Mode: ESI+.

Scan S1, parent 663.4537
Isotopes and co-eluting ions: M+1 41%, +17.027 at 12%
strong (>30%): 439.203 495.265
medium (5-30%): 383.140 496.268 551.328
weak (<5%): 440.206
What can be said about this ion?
Likely Tris(2,4-di-tert-butylphenyl)phosphate, CC(C)(C)c1ccc(OP(=O)(Oc2ccc(C(C)(C)C)cc2C(C)(C)C)Oc2ccc(C(C)(C)C)cc2C(C)(C)C)c(C(C)(C)C)c1 (C42H63O4P, [M+H]+). Observed at 14.7 min. CE 35.
Structure candidates for C42H63O4P [M+H]+, most likely first: Tris(2,4-di-tert-butylphenyl)phosphate, CC(C)(C)c1ccc(OP(=O)(Oc2ccc(C(C)(C)C)cc2C(C)(C)C)Oc2ccc(C(C)(C)C)cc2C(C)(C)C)c(C(C)(C)C)c1 0.82 | not listed 0.18
Annotated peaks: 383.140 C22H24O4P+ | 439.203 C26H32O4P+ | 495.265 C30H40O4P+ | 551.328 C34H48O4P+

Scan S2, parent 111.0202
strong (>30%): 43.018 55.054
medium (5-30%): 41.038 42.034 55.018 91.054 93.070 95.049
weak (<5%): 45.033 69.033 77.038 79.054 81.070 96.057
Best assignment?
Fragments with one fitting formula: 55.018 C3H3O+, 43.018 C2H3O+. No confident formula. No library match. Observed at 14.7 min. CE 35.

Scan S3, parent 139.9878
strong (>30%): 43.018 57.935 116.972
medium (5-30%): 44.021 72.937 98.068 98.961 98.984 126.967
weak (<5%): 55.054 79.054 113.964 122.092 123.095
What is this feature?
Likely inorganic or metal-containing ion. This scan alone may not settle the call. Observed at 14.7 min. CE 35.

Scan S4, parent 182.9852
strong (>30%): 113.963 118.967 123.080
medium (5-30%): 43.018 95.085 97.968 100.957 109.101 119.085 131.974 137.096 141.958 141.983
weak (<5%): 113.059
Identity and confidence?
Likely inorganic or metal-containing ion. Observed at 14.7 min. CE 20.

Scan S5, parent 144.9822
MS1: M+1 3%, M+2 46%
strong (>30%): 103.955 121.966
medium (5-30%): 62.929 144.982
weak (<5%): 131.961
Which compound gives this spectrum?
Likely inorganic or metal-containing ion. Observed at 14.7 min. CE 20.

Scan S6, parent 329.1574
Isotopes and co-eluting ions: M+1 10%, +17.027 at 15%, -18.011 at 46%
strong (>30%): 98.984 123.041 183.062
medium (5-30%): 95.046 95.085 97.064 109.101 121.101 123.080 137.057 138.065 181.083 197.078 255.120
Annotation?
Ion C14H26NaO7+, likely [M+Na]+ of C14H26O7; structure open. This scan alone may not settle the call. Observed at 14.7 min. CE 35.
Annotated peaks: 95.046 C4H8NaO+ | 95.085 C7H11+ | 97.064 C6H9O+ | 109.101 C8H13+ | 121.101 C9H13+ | 123.041 C5H8NaO2+ | 123.080 C8H11O+ | 137.057 C6H10NaO2+ | 181.083 C8H14NaO3+ | 183.062 C7H12NaO4+ | 197.078 C8H14NaO4+ | 255.120 C11H20NaO5+

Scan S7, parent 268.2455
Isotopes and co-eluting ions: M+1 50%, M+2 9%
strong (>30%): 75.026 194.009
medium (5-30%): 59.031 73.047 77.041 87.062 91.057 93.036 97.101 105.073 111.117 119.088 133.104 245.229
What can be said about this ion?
No confident formula. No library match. Observed at 14.7 min. CE 20.

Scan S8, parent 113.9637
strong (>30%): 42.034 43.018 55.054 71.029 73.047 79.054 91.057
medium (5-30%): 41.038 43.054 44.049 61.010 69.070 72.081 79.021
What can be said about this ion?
No confident formula. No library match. Observed at 14.7 min. CE 35.

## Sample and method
Source: Homo sapiens
Acquired on: Thermo Orbitrap Fusion Lumos Tribrid
This injection: treatment: rapamycin (mTOR inhibitor); method: reversed-phase positive mode; health: leukemia, short-term responder to CD19 CAR T therapy; material: CAR-T cells; outcome: Short term responders
Title: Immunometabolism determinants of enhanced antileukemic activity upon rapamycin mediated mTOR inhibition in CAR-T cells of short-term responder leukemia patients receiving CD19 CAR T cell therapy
